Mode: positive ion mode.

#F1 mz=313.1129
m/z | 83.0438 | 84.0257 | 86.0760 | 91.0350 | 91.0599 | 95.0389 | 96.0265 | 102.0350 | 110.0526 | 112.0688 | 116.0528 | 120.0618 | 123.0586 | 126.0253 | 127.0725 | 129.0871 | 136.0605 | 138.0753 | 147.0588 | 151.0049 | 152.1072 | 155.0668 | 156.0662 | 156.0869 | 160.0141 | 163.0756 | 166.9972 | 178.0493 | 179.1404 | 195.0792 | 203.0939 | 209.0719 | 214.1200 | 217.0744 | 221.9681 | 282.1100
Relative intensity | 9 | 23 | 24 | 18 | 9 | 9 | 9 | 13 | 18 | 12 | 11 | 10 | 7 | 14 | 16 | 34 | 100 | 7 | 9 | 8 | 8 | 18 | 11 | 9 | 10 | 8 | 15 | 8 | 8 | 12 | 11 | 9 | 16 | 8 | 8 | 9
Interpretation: Low-mass fragments fit 156.0662 C7H10NO3+. Eluted at 1.9 min.

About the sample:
Acquired on: maXis
Study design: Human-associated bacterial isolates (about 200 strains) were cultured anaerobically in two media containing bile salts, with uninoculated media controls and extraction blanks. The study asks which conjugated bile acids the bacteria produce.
Strain: Prevotella disiens DNF00882
Run type: medium control
Method: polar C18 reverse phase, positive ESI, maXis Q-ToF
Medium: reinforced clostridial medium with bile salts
Time: 72 h anaerobic incubation
Extract: methanol
Study: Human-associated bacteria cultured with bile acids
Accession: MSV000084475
